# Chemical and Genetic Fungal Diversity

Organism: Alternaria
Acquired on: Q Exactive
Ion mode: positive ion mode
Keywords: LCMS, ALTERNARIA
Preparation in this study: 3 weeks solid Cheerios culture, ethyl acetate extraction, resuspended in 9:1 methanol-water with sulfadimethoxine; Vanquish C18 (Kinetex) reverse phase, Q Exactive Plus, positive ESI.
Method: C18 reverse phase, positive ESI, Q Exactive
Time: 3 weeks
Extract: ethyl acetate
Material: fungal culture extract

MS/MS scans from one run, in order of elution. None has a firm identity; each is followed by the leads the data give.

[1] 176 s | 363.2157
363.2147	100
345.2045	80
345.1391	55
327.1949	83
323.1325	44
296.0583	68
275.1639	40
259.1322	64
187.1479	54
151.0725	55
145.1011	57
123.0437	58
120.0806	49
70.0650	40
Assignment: Precursor loses H2O to 345.2045, 2 H2O to 327.1949. By mass alone: 145.1011 C11H13+, 123.0437 C7H7O2+, 120.0806 C8H10N+, 70.0650 C4H8N+. Often a marker: 120.0806 (phenylalanine immonium), 70.0650 (proline immonium); isomers are possible.

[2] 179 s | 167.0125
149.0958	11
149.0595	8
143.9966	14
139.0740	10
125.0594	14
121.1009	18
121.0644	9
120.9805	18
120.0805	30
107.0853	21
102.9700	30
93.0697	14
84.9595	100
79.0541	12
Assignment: Probably not a sample metabolite as such: calcium adduct ion, CaC5H7N2O2+. Confidence 0.54.

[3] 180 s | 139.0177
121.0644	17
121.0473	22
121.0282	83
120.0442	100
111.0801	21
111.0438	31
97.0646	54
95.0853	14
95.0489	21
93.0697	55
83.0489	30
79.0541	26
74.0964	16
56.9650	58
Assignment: Unknown.

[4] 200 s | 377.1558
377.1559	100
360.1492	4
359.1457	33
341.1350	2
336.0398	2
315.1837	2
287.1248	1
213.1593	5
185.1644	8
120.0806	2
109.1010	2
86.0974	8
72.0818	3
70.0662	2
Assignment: Precursor loses H2O to 359.1457. By mass alone: 120.0806 C8H10N+.

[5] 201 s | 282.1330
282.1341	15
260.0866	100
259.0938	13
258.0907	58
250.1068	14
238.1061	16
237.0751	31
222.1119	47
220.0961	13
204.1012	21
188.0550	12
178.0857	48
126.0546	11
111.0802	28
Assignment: Likely formula C14H19NO5 ([M+H]+, ion C14H20NO5+). Confidence 0.91.
Peak assignments: m/z 111.0802 C7H11O+ | m/z 126.0546 C6H8NO2+ | m/z 178.0857 C10H12NO2+ | m/z 188.0550 C7H10NO5+ | m/z 204.1012 C12H14NO2+ | m/z 220.0961 C12H14NO3+ | m/z 222.1119 C12H16NO3+ | m/z 237.0751 C12H13O5+ | m/z 238.1061 C12H16NO4+ | m/z 250.1068 C13H16NO4+ | m/z 282.1341 C14H20NO5+ precursor

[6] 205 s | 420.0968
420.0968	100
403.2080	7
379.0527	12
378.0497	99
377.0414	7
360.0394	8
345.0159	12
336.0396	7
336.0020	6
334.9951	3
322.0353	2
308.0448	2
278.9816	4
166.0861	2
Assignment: Probably not a sample metabolite as such: iron adduct ion, FeC18H24N2O6+. Confidence 0.83.

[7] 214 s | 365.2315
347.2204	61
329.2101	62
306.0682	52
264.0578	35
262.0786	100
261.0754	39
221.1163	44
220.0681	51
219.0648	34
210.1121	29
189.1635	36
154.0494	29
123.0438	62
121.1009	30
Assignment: Likely formula C21H32O5 ([M+H]+, ion C21H33O5+). Confidence 0.82.
Peak assignments: m/z 121.1009 C9H13+ | m/z 123.0438 C7H7O2+ | m/z 189.1635 C14H21+ | m/z 221.1163 C13H17O3+ | m/z 329.2101 C21H29O3+ | m/z 347.2204 C21H31O4+

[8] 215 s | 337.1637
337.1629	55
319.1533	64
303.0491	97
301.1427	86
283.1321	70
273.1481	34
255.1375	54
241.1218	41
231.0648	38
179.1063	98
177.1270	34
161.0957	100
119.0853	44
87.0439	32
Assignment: Likely formula C18H24O6 ([M+H]+, ion C18H25O6+). Confidence 0.80.
Peak assignments: m/z 87.0439 C4H7O2+ | m/z 119.0853 C9H11+ | m/z 161.0957 C11H13O+ | m/z 177.1270 C12H17O+ | m/z 179.1063 C11H15O2+ | m/z 241.1218 C16H17O2+ | m/z 255.1375 C17H19O2+ | m/z 273.1481 C17H21O3+ | m/z 283.1321 C18H19O3+ | m/z 301.1427 C18H21O4+ | m/z 319.1533 C18H23O5+ | m/z 337.1629 C18H25O6+ precursor

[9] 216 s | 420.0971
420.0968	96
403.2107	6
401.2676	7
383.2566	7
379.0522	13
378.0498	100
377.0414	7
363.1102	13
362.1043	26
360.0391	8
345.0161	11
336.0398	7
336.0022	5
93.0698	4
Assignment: Probably not a sample metabolite as such: iron adduct ion, FeC18H24N2O6+. Confidence 0.54.

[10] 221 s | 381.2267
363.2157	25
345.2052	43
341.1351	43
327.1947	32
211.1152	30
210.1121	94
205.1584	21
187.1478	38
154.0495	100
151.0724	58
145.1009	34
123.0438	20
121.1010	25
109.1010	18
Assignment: Likely formula C21H32O6 ([M+H]+, ion C21H33O6+). Much of the strong signal is not assigned to this ion.

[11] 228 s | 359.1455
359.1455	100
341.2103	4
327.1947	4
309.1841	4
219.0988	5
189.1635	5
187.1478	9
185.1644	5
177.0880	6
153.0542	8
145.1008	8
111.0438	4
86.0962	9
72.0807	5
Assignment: By mass alone: 153.0542 C8H9O3+, 145.1008 C11H13+, 111.0438 C6H7O2+, 86.0962 C5H12N+, 72.0807 C4H10N+. Often a marker: 86.0962 (leucine or isoleucine immonium); isomers are possible.

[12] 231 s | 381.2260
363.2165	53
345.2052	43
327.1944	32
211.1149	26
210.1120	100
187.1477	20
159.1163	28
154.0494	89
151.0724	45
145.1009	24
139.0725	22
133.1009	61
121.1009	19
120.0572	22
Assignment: Likely formula C21H32O6 ([M+H]+, ion C21H33O6+). Confidence 0.91.
Peak assignments: m/z 120.0572 C8H8O+• | m/z 121.1009 C9H13+ | m/z 133.1009 C10H13+ | m/z 145.1009 C11H13+ | m/z 159.1163 C12H15+ | m/z 187.1477 C14H19+ | m/z 327.1944 C21H27O3+ | m/z 345.2052 C21H29O4+ | m/z 363.2165 C21H31O5+

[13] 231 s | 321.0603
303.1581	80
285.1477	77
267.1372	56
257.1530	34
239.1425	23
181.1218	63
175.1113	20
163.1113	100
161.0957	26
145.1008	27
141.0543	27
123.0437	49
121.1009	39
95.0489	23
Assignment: Composition C15H13O8+; not identified further. This scan alone may not settle the call. Much of the strong signal is not assigned to this ion.

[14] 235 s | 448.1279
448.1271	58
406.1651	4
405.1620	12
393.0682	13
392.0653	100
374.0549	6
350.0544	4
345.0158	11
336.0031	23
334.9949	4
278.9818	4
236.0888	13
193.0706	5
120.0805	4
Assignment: Precursor loses C4H8 to 392.0653. Formula candidates: C18H28NO8P2+, score 0.35.

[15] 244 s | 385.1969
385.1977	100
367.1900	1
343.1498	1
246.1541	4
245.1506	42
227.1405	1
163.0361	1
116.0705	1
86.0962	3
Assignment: Likely formula C21H30O5 ([M+Na]+, ion C21H30NaO5+). Confidence 0.85.
Possible structures for C21H30O5 [M+Na]+ (probability): Talarolutin A, CC1CC(=O)C2=C(O1)OC1(C)CCC3C(C)(C)C(O)CC(=O)C3(C)C1C2 0.09 | CC1CC(=O)C2=C(O1)OC1(C)CCC3(O)C(C)(C)CCC(=O)C3(C)C1C2 0.06 | none of these 0.85
Peak assignments: m/z 245.1506 C14H22NaO2+ | m/z 385.1977 C21H30NaO5+ precursor
